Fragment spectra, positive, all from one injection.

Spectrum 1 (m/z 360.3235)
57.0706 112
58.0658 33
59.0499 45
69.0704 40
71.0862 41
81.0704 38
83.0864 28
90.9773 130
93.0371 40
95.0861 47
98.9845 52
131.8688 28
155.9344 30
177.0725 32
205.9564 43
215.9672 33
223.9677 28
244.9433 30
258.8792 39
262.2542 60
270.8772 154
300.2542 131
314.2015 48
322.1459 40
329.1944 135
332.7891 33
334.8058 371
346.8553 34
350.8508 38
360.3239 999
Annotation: The ion is C22H43NNaO+. This ion alone may not settle the call. RT 40.0 min.

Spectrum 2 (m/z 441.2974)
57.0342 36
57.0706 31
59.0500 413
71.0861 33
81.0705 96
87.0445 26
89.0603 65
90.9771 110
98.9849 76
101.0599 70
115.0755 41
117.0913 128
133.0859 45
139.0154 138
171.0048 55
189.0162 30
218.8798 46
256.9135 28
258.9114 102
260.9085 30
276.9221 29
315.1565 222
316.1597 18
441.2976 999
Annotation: Tentatively Diisononyl phthalate, CC(C)CCCCCCOC(=O)c1ccccc1C(=O)OCCCCCCC(C)C or a related isomer (C26H42O4, [M+Na]+). Confidence 0.56. RT 40.0 min.
Peak assignments: 441.2976 precursor; 189.0162 C8H6NaO4+; 117.0913 C6H13O2+; 115.0755 C6H11O2+; 101.0599 C5H9O2+; 87.0445 C4H7O2+; 81.0705 C6H9+; 71.0861 C5H11+; 59.0500 C3H7O+; 57.0706 C4H9+; 57.0342 C3H5O+
Ranked candidates for C26H42O4 [M+Na]+: Diisononyl phthalate, CC(C)CCCCCCOC(=O)c1ccccc1C(=O)OCCCCCCC(C)C: 0.56; Dinonyl phthalate, CCCCCCCCCOC(=O)c1ccccc1C(=O)OCCCCCCCCC: 0.08; Bis(3,5,5-trimethylhexyl) phthalate, CC(CCOC(=O)c1ccccc1C(=O)OCCC(C)CC(C)(C)C)CC(C)(C)C: 0.07; something else: 0.29

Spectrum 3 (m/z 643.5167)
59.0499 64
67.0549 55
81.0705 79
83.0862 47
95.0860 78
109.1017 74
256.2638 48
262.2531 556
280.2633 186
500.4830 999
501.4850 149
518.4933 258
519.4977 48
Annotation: Tentatively CCCCCCCCCC=CCCC=CC(O)C(COP(=O)(O)CCN)NC(=O)CCCCCCCCCCCCCCC or a related isomer (C36H71N2O5P, [M+H]+). Class: Sphingolipids. Confidence 0.52. RT 40.0 min.
Peak assignments: 518.4933 C34H64NO2+; 500.4830 C34H62NO+; 262.2531 C18H32N+; 256.2638 C16H34NO+; 109.1017 C8H13+; 95.0860 C7H11+; 83.0862 C6H11+; 81.0705 C6H9+; 67.0549 C5H7+; 59.0499 C3H7O+
Ranked candidates for C36H71N2O5P [M+H]+: CCCCCCCCCC=CCCC=CC(O)C(COP(=O)(O)CCN)NC(=O)CCCCCCCCCCCCCCC: 0.38; something else: 0.62

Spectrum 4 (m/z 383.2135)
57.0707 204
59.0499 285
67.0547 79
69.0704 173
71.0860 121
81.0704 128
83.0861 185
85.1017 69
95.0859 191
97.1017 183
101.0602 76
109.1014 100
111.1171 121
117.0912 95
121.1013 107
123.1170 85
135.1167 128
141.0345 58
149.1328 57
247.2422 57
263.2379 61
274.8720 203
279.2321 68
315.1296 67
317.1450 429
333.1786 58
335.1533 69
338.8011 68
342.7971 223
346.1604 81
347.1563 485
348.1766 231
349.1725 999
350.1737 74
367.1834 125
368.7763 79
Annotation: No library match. No confident formula. Losses from the precursor: H2O + NH3 to 348.1766. By mass alone: 149.1328 C11H17+, 123.1170 C9H15+, 121.1013 C9H13+, 117.0912 C6H13O2+, 111.1171 C8H15+, 109.1014 C8H13+, 101.0602 C5H9O2+, 97.1017 C7H13+, 95.0859 C7H11+, 85.1017 C6H13+, 83.0861 C6H11+, 81.0704 C6H9+, 71.0860 C5H11+, 69.0704 C5H9+, 67.0547 C5H7+, 59.0499 C3H7O+. RT 40.0 min.

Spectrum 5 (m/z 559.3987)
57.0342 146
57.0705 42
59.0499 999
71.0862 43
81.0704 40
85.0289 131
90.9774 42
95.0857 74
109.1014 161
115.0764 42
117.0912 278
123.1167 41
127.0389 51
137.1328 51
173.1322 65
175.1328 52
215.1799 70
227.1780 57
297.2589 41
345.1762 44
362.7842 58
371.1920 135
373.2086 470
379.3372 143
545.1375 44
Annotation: Ion formula probably C34H55O6+. Confidence 0.58. RT 40.0 min.
Peak assignments: 379.3372 C28H43+; 297.2589 C22H33+; 215.1799 C16H23+; 175.1328 C9H19O3+; 173.1322 C13H17+; 137.1328 C10H17+; 127.0389 C6H7O3+; 123.1167 C9H15+; 117.0912 C6H13O2+; 115.0764 C6H11O2+; 109.1014 C8H13+; 95.0857 C7H11+; 85.0289 C4H5O2+; 81.0704 C6H9+; 71.0862 C5H11+; 59.0499 C3H7O+; 57.0705 C4H9+; 57.0342 C3H5O+
Ranked candidates for C34H54O6 [M+H]+: ergosterol glucoside, CC(C)C(C)C=CC(C)C1CCC2C3=CC=C4CC(OC5OC(CO)C(O)C(O)C5O)CCC4(C)C3CCC21C: 0.14; something else: 0.86

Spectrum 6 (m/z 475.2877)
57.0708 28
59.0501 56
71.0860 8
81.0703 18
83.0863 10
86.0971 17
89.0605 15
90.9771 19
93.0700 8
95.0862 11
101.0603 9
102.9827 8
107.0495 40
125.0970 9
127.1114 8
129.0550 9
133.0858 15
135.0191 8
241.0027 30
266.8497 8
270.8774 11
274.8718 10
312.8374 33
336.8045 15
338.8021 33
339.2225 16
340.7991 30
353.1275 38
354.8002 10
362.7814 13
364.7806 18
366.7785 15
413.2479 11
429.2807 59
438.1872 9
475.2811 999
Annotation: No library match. No confident formula. By mass alone: 129.0550 C6H9O3+, 125.0970 C8H13O+, 107.0495 C7H7O+, 101.0603 C5H9O2+, 95.0862 C7H11+, 93.0700 C7H9+, 89.0605 C4H9O2+, 86.0971 C5H12N+, 83.0863 C6H11+, 81.0703 C6H9+, 71.0860 C5H11+. Often a marker: 89.0605 (polyethylene glycol unit), 86.0971 (leucine or isoleucine immonium); isomers are possible. RT 40.0 min.

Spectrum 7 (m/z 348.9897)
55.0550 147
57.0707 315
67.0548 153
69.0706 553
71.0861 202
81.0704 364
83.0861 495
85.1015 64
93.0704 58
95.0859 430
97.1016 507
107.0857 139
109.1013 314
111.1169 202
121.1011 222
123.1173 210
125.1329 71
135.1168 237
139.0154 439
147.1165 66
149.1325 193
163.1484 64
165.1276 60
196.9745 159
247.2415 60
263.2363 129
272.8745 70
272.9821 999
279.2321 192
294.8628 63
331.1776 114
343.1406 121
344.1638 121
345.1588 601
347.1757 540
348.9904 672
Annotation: Likely formula C9H18Cl3O4P ([M+Na]+, ion C9H18Cl3NaO4P+). This scan alone may not settle the call. Confidence 0.71. RT 40.0 min.
Peak assignments: 348.9904 precursor; 272.9821 C6H13Cl2NaO4P+; 125.1329 C9H17+; 123.1173 C9H15+; 121.1011 C9H13+; 111.1169 C8H15+; 109.1013 C8H13+; 107.0857 C8H11+; 97.1016 C7H13+; 95.0859 C7H11+; 93.0704 C7H9+; 85.1015 C6H13+; 83.0861 C6H11+; 81.0704 C6H9+; 71.0861 C5H11+; 69.0706 C5H9+; 67.0548 C5H7+; 57.0707 C4H9+; 55.0550 C4H7+

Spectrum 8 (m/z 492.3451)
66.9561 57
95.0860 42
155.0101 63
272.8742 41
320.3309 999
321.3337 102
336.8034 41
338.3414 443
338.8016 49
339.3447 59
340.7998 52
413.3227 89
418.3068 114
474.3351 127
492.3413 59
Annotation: The ion is C25H51NO6P+. RT 40.0 min.

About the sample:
Sample origin: Bathymodiolus childressi
Acquired on: Q Exactive
Preparation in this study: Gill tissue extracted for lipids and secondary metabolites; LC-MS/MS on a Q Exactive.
Run details: material: gill tissue
Title: Bathymodiolus comp
Tags: metabolomics
